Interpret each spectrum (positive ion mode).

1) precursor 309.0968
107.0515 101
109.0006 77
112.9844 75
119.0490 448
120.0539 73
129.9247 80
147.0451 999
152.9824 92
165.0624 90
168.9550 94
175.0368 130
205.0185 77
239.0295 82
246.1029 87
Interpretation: Ion formula C15H17O7+; adduct and structure open. Retention 5.6 min.

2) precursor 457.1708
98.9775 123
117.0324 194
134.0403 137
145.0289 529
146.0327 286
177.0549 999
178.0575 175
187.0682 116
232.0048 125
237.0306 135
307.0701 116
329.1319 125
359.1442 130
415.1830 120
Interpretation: Ion formula C21H29O11+; adduct and structure open. A better scan would help confirm this. Some main peaks are unassigned, so the spectrum may be mixed. Retention 5.8 min.

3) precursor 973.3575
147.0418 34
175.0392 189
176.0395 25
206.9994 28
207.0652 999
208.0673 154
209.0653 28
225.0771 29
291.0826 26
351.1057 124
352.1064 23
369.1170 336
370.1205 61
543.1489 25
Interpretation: Ion formula probably C44H61O24+. Another ion of the same compound would help confirm this. (p = 0.69). Retention 5.9 min.
Fragment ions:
m/z 175.0392 C10H7O3+
m/z 207.0652 C11H11O4+
m/z 369.1170 C17H21O9+

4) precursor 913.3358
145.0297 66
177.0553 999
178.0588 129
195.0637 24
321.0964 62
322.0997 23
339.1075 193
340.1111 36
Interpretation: Likely formula C21H28O11 ([2M+H]+, ion C42H57O22+). Another ion of the same compound would help confirm this. (p = 0.86). Retention 6.0 min.
Fragment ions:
m/z 177.0553 C10H9O3+
m/z 321.0964 C16H17O7+
m/z 339.1075 C16H19O8+

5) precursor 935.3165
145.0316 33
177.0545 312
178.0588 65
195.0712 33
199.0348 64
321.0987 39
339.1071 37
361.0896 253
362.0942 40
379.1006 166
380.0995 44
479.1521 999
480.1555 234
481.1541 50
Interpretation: Ion formula probably C42H56NaO22+. (p = 0.51). Retention 6.0 min.
Fragment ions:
m/z 177.0545 C10H9O3+
m/z 361.0896 C16H18NaO8+
m/z 379.1006 C16H20NaO9+
m/z 479.1521 C21H28NaO11+

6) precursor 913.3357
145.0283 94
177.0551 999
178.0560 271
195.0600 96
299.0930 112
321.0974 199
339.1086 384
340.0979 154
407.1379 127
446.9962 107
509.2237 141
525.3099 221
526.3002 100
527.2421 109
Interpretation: Likely formula C21H28O11 ([2M+H]+, ion C42H57O22+). Another ion of the same compound would help confirm this. (p = 0.82). Retention 6.0 min.
Fragment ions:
m/z 145.0283 C9H5O2+
m/z 177.0551 C10H9O3+
m/z 321.0974 C16H17O7+
m/z 339.1086 C16H19O8+
m/z 509.2237 C22H37O13+

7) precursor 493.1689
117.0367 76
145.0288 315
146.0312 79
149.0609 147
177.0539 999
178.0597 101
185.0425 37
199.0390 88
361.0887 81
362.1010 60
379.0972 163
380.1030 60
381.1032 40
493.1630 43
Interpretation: Ion formula probably C22H30NaO11+. (p = 0.57). Retention 6.2 min.
Fragment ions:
m/z 145.0288 C9H5O2+
m/z 177.0539 C10H9O3+
m/z 199.0390 C12H7O3+
m/z 361.0887 C16H18NaO8+
m/z 493.1630 precursor

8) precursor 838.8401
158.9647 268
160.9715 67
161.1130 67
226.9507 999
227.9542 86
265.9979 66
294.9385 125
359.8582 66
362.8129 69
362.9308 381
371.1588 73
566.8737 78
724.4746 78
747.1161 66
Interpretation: Likely salt cluster ion: C12H8O20F6Na11+. A better scan would help confirm this. (p = 0.88). Retention 13.0 min.

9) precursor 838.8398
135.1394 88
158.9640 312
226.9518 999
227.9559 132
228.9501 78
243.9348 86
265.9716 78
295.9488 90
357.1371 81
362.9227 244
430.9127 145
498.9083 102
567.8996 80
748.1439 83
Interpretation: Likely salt cluster ion: C12H8O20F6Na11+. A better scan would help confirm this. (p = 0.88). Retention 13.0 min.

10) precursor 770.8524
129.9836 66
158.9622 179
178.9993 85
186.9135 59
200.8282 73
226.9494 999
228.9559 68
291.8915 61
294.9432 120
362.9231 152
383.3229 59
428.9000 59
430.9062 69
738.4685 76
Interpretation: Likely salt cluster ion: C11H7O18F6Na10+. A better scan would help confirm this. (p = 0.85). Retention 13.2 min.

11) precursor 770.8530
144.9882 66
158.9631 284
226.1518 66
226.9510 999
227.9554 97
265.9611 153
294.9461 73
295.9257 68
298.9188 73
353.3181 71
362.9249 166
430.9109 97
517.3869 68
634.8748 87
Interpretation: Likely salt cluster ion: C11H7O18F6Na10+. A better scan would help confirm this. (p = 0.87). Retention 13.2 min.

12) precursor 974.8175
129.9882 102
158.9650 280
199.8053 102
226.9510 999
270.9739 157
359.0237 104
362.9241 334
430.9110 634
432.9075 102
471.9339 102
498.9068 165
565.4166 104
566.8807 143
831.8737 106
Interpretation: Ion formula probably C63H108NO6+. Some main peaks are unassigned, so the spectrum may be mixed. Retention 13.2 min.

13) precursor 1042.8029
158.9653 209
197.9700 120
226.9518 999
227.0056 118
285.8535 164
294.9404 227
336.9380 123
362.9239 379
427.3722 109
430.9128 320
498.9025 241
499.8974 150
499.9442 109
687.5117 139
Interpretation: Likely salt cluster ion: C12H19O31P2Na14+. A better scan would help confirm this. (p = 0.89). Retention 13.2 min.

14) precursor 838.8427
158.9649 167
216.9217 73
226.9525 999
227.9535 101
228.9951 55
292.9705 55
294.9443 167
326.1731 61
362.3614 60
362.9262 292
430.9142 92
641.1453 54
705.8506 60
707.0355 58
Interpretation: Likely salt cluster ion: C12H8O20F6Na11+. A better scan would help confirm this. (p = 0.88). Retention 13.3 min.

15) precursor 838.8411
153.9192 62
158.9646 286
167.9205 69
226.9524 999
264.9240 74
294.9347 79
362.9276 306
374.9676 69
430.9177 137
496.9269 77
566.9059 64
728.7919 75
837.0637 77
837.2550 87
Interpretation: Likely salt cluster ion: C12H8O20F6Na11+. A better scan would help confirm this. (p = 0.88). Retention 13.3 min.

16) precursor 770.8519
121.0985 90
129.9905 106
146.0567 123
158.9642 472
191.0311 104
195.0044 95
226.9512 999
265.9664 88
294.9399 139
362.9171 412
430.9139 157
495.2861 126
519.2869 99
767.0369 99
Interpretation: Likely salt cluster ion: C11H7O18F6Na10+. A better scan would help confirm this. (p = 0.83). Retention 13.4 min.

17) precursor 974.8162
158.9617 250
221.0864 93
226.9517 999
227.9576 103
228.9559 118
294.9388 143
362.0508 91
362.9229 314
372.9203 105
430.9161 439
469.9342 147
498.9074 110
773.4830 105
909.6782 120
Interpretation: Ion formula probably C63H108NO6+. Some main peaks are unassigned, so the spectrum may be mixed. Retention 13.4 min.

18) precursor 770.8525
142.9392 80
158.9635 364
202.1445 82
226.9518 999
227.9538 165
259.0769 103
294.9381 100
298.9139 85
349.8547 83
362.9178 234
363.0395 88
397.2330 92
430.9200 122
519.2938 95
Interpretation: Likely salt cluster ion: C11H7O18F6Na10+. A better scan would help confirm this. (p = 0.87). Retention 13.5 min.

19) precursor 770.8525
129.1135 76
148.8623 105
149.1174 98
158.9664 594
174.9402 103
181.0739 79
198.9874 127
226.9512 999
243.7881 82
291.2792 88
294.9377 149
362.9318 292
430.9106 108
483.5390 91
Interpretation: Likely salt cluster ion: C11H7O18F6Na10+. A better scan would help confirm this. (p = 0.85). Retention 13.5 min.

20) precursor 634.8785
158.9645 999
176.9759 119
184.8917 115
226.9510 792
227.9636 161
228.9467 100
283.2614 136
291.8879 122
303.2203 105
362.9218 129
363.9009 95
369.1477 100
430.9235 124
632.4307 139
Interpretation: Likely inorganic or metal-containing ion. (p = 0.65). Retention 13.6 min.

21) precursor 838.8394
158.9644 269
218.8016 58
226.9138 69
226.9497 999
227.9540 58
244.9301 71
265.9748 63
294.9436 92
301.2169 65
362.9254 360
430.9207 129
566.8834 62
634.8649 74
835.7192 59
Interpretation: Likely salt cluster ion: C12H8O20F6Na11+. A better scan would help confirm this. (p = 0.88). Retention 13.6 min.

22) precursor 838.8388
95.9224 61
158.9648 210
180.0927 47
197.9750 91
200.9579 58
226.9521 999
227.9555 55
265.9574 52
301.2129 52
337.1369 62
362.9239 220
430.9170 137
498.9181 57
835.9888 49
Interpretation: Likely salt cluster ion: C12H8O20F6Na11+. A better scan would help confirm this. (p = 0.88). Retention 13.6 min.

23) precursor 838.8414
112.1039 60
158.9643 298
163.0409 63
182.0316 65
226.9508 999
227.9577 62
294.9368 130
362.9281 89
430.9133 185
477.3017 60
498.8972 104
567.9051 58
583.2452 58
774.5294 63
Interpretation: Likely salt cluster ion: C12H8O20F6Na11+. A better scan would help confirm this. (p = 0.88). Retention 13.7 min.

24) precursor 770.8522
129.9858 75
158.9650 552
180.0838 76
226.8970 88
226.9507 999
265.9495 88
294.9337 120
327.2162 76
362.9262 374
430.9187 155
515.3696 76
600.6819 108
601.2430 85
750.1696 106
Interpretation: Likely salt cluster ion: C11H7O18F6Na10+. A better scan would help confirm this. (p = 0.88). Retention 13.7 min.

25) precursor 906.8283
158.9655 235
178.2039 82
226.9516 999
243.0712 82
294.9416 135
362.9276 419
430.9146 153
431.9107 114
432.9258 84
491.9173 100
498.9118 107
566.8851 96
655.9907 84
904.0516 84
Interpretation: Likely salt cluster ion: C13H13O26Na14+. A better scan would help confirm this. (p = 0.87). Retention 13.7 min.

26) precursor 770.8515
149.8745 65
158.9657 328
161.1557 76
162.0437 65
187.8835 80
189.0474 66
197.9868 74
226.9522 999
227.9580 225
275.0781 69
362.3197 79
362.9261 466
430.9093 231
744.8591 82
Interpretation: Likely salt cluster ion: C11H7O18F6Na10+. A better scan would help confirm this. (p = 0.88). Retention 13.8 min.

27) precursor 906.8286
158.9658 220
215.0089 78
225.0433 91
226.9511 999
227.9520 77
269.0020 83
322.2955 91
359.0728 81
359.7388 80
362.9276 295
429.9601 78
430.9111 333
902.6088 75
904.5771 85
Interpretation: Likely salt cluster ion: C13H13O26Na14+. A better scan would help confirm this. (p = 0.88). Retention 13.8 min.

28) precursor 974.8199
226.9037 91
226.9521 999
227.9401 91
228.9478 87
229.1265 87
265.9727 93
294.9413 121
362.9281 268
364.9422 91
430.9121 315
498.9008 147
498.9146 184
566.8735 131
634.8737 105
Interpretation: Ion formula probably C63H108NO6+. Some main peaks are unassigned, so the spectrum may be mixed. Retention 13.8 min.

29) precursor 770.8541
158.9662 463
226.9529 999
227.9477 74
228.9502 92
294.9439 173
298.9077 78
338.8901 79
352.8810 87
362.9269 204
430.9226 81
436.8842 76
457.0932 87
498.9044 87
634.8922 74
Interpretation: Likely salt cluster ion: C11H7O18F6Na10+. A better scan would help confirm this. (p = 0.88). Retention 13.8 min.

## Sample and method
Organism or sample type: Psychotria gracilenta
MS platform: impact
Preparation in this study: Plant extracts analysed at 10x, 20x or 100x dilution by LC-MS/MS on a Bruker impact QTOF.
Run details: dose: 10x dilution; material: plant extract
Data set: Psychotria Plant Extracts
Repository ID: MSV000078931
